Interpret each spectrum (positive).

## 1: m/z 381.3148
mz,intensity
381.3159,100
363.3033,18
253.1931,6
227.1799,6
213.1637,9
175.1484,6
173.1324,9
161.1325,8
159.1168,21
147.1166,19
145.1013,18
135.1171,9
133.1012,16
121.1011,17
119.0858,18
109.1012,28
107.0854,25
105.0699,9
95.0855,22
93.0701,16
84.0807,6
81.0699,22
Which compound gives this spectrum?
Low-mass fragments fit 173.1324 C13H17+, 161.1325 C12H17+, 159.1168 C12H15+, 147.1166 C11H15+, 145.1013 C11H13+, 135.1171 C10H15+, 133.1012 C10H13+, 121.1011 C9H13+, 119.0858 C9H11+, 109.1012 C8H13+, 107.0854 C8H11+, 105.0699 C8H9+, 95.0855 C7H11+, 93.0701 C7H9+, 84.0807 C5H10N+, 81.0699 C6H9+. Often a marker: 84.0807 (lysine or pipecolate immonium); isomers are possible. No confident formula. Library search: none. Eluted at 267 s.

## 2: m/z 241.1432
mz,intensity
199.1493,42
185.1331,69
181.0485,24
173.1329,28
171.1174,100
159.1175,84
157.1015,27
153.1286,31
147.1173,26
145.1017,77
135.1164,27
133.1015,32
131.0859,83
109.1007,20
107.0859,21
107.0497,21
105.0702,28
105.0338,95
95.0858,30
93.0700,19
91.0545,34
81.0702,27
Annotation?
Mass differences fit C5H8O4 to 109.1007, C6H10O4 to 95.0858. Low-mass fragments fit 173.1329 C13H17+, 147.1173 C11H15+, 135.1164 C10H15+, 133.1015 C10H13+, 109.1007 C8H13+, 107.0859 C8H11+, 107.0497 C7H7O+, 105.0702 C8H9+, 95.0858 C7H11+, 93.0700 C7H9+, 91.0545 C7H7+, 81.0702 C6H9+. Often a marker: 91.0545 (benzyl or tropylium); isomers are possible. No confident formula. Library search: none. Eluted at 260 s.

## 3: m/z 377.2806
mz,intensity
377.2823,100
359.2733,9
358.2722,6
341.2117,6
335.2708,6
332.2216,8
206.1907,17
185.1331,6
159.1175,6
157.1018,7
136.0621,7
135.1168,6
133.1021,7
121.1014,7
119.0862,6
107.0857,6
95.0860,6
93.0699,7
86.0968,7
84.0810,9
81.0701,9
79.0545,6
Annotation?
Mass differences fit C2H2O to 335.2708. Low-mass fragments fit 157.1018 C12H13+, 135.1168 C10H15+, 121.1014 C9H13+, 107.0857 C8H11+, 95.0860 C7H11+, 93.0699 C7H9+, 86.0968 C5H12N+, 84.0810 C5H10N+, 81.0701 C6H9+, 79.0545 C6H7+. Often a marker: 86.0968 (leucine or isoleucine immonium), 84.0810 (lysine or pipecolate immonium); isomers are possible. No confident formula. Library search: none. Eluted at 261 s.

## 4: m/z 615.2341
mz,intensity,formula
439.1871,16,C24H27N2O6+
177.0545,100,C10H9O3+
145.0284,37,C9H5O2+
What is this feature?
Best ion formula, uncertain: C34H35N2O9+. Confidence 0.66. Eluted at 267 s.

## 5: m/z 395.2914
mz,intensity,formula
395.2927,22,precursor
377.2793,48,C22H37N2O3+
359.2691,47,C22H35N2O2+
330.2429,21,C21H32NO2+
273.1853,6,
245.1897,11,C17H25O+
175.1118,7,C12H15O+
175.0748,7,C11H11O2+
163.0754,4,C10H11O2+
157.1009,6,C12H13+
147.0803,6,C10H11O+
135.0803,7,C9H11O+
119.0857,8,C9H11+
109.1013,8,C8H13+
107.0854,9,C8H11+
105.0699,7,C8H9+
95.0856,10,C7H11+
88.0757,11,C4H10NO+
87.0917,45,C4H11N2+
81.0698,14,C6H9+
70.0654,100,C4H8N+
67.0545,12,C5H7+
Best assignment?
Likely formula C22H38N2O4 ([M+H]+, ion C22H39N2O4+). Confidence 0.83. Eluted at 269 s.

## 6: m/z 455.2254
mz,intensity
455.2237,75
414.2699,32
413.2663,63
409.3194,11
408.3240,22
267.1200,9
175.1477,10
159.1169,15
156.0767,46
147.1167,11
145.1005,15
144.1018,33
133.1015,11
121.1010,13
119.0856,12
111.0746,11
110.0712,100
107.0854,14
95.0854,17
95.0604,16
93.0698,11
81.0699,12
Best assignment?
Low-mass fragments fit 159.1169 C12H15+, 156.0767 C6H10N3O2+, 147.1167 C11H15+, 145.1005 C11H13+, 144.1018 C7H14NO2+, 133.1015 C10H13+, 121.1010 C9H13+, 119.0856 C9H11+, 110.0712 C5H8N3+, 107.0854 C8H11+, 95.0854 C7H11+, 95.0604 C5H7N2+, 93.0698 C7H9+, 81.0699 C6H9+. Often a marker: 110.0712 (histidine immonium); isomers are possible. No confident formula. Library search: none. Eluted at 261 s.

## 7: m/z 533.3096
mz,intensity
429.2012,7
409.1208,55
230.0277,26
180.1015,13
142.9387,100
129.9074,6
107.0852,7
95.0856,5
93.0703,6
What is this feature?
Ion formula C30H45O8+; adduct and structure open. A better scan would help confirm this. Much of the strong signal is not assigned to this ion. Eluted at 266 s.

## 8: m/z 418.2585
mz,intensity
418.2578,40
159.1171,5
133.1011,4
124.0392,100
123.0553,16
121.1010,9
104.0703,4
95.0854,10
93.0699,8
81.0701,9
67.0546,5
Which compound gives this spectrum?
Low-mass fragments fit 124.0392 C6H6NO2+, 123.0553 C6H7N2O+, 121.1010 C9H13+, 95.0854 C7H11+, 93.0699 C7H9+, 81.0701 C6H9+, 67.0546 C5H7+. No confident formula. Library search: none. Eluted at 262 s.

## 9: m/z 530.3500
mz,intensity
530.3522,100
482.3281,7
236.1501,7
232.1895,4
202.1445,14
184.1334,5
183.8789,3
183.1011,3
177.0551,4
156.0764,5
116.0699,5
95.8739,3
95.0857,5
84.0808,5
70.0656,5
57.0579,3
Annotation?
Low-mass fragments fit 156.0764 C6H10N3O2+, 116.0699 C5H10NO2+, 95.0857 C7H11+, 84.0808 C5H10N+, 70.0656 C4H8N+. Often a marker: 84.0808 (lysine or pipecolate immonium), 70.0656 (proline immonium); isomers are possible. No confident formula. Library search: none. Eluted at 266 s.

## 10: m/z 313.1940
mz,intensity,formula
313.1939,100,precursor
268.1727,39,C15H26NOS+
265.1898,13,C15H25N2O2+
185.1331,13,C14H17+
184.1155,51,C10H18NS+
171.1164,33,C13H15+
159.1168,27,C12H15+
157.1015,13,C12H13+
145.1013,13,C11H13+
133.1010,92,C10H13+
130.0862,13,C6H12NO2+
121.1012,13,C9H13+
119.0853,73,C9H11+
114.1278,45,C7H16N+
109.1014,12,C8H13+
105.0700,11,C8H9+
95.0855,33,C7H11+
93.0698,10,C7H9+
84.0809,67,C5H10N+
81.0700,14,C6H9+
67.0546,11,C5H7+
60.0448,29,C2H6NO+
What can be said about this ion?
Best ion formula, uncertain: C16H29N2O2S+. Confidence 0.50. Eluted at 268 s.

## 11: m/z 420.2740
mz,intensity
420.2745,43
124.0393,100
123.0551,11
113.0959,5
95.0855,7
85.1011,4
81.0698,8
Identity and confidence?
Ranked ion formulas (unconfirmed): C24H38NO5+ (score 0.86, explains 89%). If C24H38NO5+: assigned ions: 113.0959 C7H13O+, 95.0855 C7H11+, 85.1011 C6H13+, 81.0698 C6H9+. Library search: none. Eluted at 268 s.

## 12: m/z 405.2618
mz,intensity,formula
405.2663,23,precursor
387.2555,22,
369.2419,31,C24H33O3+
351.2308,34,C24H31O2+
199.1483,26,C15H19+
197.1316,8,C15H17+
191.1433,8,C13H19O+
173.1324,13,C13H17+
159.1164,9,C12H15+
157.1017,8,C12H13+
147.1166,8,C11H15+
145.1013,22,C11H13+
133.1009,9,C10H13+
131.0851,12,C10H11+
121.1016,10,C9H13+
119.0854,12,C9H11+
109.1011,21,C8H13+
107.0853,11,C8H11+
104.0704,100,
95.0851,11,C7H11+
93.0699,11,C7H9+
81.0700,22,C6H9+
What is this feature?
Likely formula C24H36O5 ([M+H]+, ion C24H37O5+). Likely class: Steroids and steroid derivatives. A better scan would help confirm this. Confidence 0.80. Eluted at 269 s.
Candidates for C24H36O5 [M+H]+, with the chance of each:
  3alpha,11-Dihydroxy-12-oxo-5beta-chol-9(11)-en-24-oic Acid, CC(CCC(=O)O)C1CCC2C3CCC4CC(O)CCC4(C)C3=C(O)C(=O)C12C (15%)
  7beta-hydroxy-3,12-dioxo-5beta-cholan-24-oate, CC(CCC(=O)O)C1CCC2C3C(O)CC4CC(=O)CCC4(C)C3CC(=O)C12C (10%)
  something else (75%)

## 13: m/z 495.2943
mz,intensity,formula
495.2984,29,precursor
321.2067,11,C19H29O4+
304.1994,9,
303.1950,100,C19H27O3+
285.1842,39,C19H25O2+
267.1744,42,C19H23O+
249.1642,6,C19H21+
147.1171,11,C11H15+
145.1010,11,C11H13+
121.1008,4,C9H13+
110.0713,10,
107.0856,8,C8H11+
99.0441,15,C5H7O2+
95.0856,9,C7H11+
84.0812,8,
81.0701,4,C6H9+
Identity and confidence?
Likely formula C27H42O8 ([M+H]+, ion C27H43O8+). Likely class: Steroids and steroid derivatives. A better scan would help confirm this. Confidence 0.81. Eluted at 259 s.

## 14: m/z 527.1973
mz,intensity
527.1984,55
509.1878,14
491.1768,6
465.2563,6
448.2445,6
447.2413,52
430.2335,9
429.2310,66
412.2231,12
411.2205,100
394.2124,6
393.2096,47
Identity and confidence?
Mass differences fit H2O to 509.1878, SO3 to 447.2413. No confident formula. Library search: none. Eluted at 257 s.

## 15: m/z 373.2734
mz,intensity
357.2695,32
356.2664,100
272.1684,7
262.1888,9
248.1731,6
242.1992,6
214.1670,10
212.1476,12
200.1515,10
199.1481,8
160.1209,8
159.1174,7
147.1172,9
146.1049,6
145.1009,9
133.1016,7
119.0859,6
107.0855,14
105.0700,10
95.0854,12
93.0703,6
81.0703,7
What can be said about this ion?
Best ion formula, uncertain: C24H37O3+. Much of the strong signal is not assigned to this ion. Eluted at 266 s.

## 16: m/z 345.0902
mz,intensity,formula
345.0915,10,precursor
274.0529,19,C14H12NO3S+
256.0429,5,C14H10NO2S+
229.0510,8,
228.0478,100,C13H10NOS+
What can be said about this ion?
Likely formula C17H16N2O4S ([M+H]+, ion C17H17N2O4S+). A better scan would help confirm this. Confidence 0.75. Eluted at 266 s.

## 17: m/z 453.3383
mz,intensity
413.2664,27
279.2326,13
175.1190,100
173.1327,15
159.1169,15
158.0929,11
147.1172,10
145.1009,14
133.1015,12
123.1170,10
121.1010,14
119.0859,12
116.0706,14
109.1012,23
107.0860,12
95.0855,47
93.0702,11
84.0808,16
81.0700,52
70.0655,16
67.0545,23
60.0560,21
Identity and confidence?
Low-mass fragments fit 173.1327 C13H17+, 159.1169 C12H15+, 147.1172 C11H15+, 145.1009 C11H13+, 133.1015 C10H13+, 123.1170 C9H15+, 121.1010 C9H13+, 119.0859 C9H11+, 116.0706 C5H10NO2+, 109.1012 C8H13+, 107.0860 C8H11+, 95.0855 C7H11+, 93.0702 C7H9+, 84.0808 C5H10N+, 81.0700 C6H9+, 70.0655 C4H8N+, 67.0545 C5H7+. Often a marker: 84.0808 (lysine or pipecolate immonium), 70.0655 (proline immonium); isomers are possible. No confident formula. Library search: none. Eluted at 265 s.

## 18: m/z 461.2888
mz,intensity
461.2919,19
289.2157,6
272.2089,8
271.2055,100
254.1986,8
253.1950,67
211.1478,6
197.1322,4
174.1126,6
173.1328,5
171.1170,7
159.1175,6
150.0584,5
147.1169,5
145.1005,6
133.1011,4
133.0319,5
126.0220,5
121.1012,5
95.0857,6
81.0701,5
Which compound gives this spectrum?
Low-mass fragments fit 174.1126 C8H16NO3+, 171.1170 C13H15+, 147.1169 C11H15+, 145.1005 C11H13+, 121.1012 C9H13+, 95.0857 C7H11+. No confident formula. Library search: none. Eluted at 259 s.

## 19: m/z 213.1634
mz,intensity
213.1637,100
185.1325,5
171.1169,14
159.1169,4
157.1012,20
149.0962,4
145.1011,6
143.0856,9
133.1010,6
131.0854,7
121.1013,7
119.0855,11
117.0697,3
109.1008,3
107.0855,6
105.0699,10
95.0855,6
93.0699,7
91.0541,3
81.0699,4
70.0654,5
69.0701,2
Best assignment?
Mass differences fit C2H4 to 185.1325, C3H6 to 171.1169, C4H8 to 157.1012, C5H8 to 145.1011. Low-mass fragments fit 171.1169 C13H15+, 159.1169 C12H15+, 157.1012 C12H13+, 145.1011 C11H13+, 143.0856 C11H11+, 133.1010 C10H13+, 131.0854 C10H11+, 121.1013 C9H13+, 119.0855 C9H11+, 117.0697 C9H9+, 109.1008 C8H13+, 107.0855 C8H11+, 105.0699 C8H9+, 95.0855 C7H11+, 93.0699 C7H9+, 91.0541 C7H7+, 81.0699 C6H9+, 69.0701 C5H9+. Often a marker: 91.0541 (benzyl or tropylium); isomers are possible. No confident formula. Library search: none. Eluted at 256 s.

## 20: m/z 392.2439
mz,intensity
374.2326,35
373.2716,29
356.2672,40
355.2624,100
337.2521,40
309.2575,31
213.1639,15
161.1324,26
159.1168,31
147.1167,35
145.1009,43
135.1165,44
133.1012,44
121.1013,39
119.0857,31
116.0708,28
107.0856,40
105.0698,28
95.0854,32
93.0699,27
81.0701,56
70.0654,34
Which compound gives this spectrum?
Mass differences fit H2O to 374.2326. Low-mass fragments fit 161.1324 C12H17+, 159.1168 C12H15+, 147.1167 C11H15+, 145.1009 C11H13+, 135.1165 C10H15+, 133.1012 C10H13+, 121.1013 C9H13+, 119.0857 C9H11+, 116.0708 C5H10NO2+, 107.0856 C8H11+, 105.0698 C8H9+, 95.0854 C7H11+, 93.0699 C7H9+, 81.0701 C6H9+, 70.0654 C4H8N+. Often a marker: 70.0654 (proline immonium); isomers are possible. No confident formula. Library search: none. Eluted at 262 s.

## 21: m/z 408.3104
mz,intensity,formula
373.2733,21,C24H37O3+
356.2678,13,
355.2631,100,C24H35O2+
337.2521,6,C24H33O+
313.2154,5,C21H29O2+
213.1634,10,C16H21+
199.1486,7,C15H19+
185.1326,6,C14H17+
173.1326,6,C13H17+
161.1327,6,C12H17+
159.1166,12,C12H15+
147.1168,6,C11H15+
145.1009,9,C11H13+
133.1012,10,C10H13+
131.0854,8,C10H11+
121.1012,6,C9H13+
119.0856,8,C9H11+
107.0855,9,C8H11+
105.0698,5,C8H9+
96.0445,10,
95.0855,8,C7H11+
81.0701,16,C6H9+
What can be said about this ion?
Tentatively 7alpha-hydroxy-3-oxo-5beta-cholan-24-oate, CC(CCC(=O)O)C1CCC2C3C(O)CC4CC(=O)CCC4(C)C3CCC12C or a related isomer (C24H38O4, [M+NH4]+). Likely class: Steroids and steroid derivatives. Confidence 0.68. Eluted at 258 s.
Candidates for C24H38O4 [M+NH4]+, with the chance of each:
  Apocholic acid, CC(CCC(=O)O)C1CCC2=C3CCC4CC(O)CCC4(C)C3CC(O)C21C (30%)
  7alpha-hydroxy-3-oxo-5beta-cholan-24-oate, CC(CCC(=O)O)C1CCC2C3C(O)CC4CC(=O)CCC4(C)C3CCC12C (12%)
  something else (58%)

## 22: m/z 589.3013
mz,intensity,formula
589.2993,19,precursor
466.2321,13,C26H32N3O5+
465.2243,58,C26H31N3O5+•
464.2177,100,C26H30N3O5+
447.2148,9,
421.2343,18,C22H33N2O6+
406.2115,29,C24H28N3O3+
405.2035,13,C21H29N2O6+
392.1950,15,C23H26N3O3+
348.2071,43,C22H26N3O+
346.1912,51,C22H24N3O+
333.1836,23,
301.1539,9,C17H21N2O3+
299.1371,15,C14H21NO6+•
Annotation?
Likely formula C33H40N4O6 ([M+H]+, ion C33H41N4O6+). Likely class: Tetrapyrroles and derivatives. Confidence 0.84. Eluted at 261 s.
Candidates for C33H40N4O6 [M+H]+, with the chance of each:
  CC=C1C(=CC2=NC(=Cc3[nH]c(CC4NC(=O)C(CC)=C4C)c(C)c3CCC(=O)O)C(CCC(=O)O)=C2C)NC(=O)C1C (in silico) (10%)
  something else (90%)

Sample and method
Source: Mus musculus
MS platform: Q Exactive
Preparation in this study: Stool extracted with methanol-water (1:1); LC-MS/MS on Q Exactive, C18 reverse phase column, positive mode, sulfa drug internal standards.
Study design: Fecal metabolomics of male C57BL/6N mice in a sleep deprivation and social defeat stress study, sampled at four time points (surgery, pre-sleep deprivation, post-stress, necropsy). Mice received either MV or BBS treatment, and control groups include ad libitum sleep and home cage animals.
Extract: methanol-water (1:1)
Treatment: MV
Time: pre sleep deprivation
Strain: C57BL/6N
Latitude and longitude as deposited: 42.06 N, 87.67 W
Material: stool
Sleep: ad libitum
Method: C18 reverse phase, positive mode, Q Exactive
Title: ONR Primary - Stool
Accession: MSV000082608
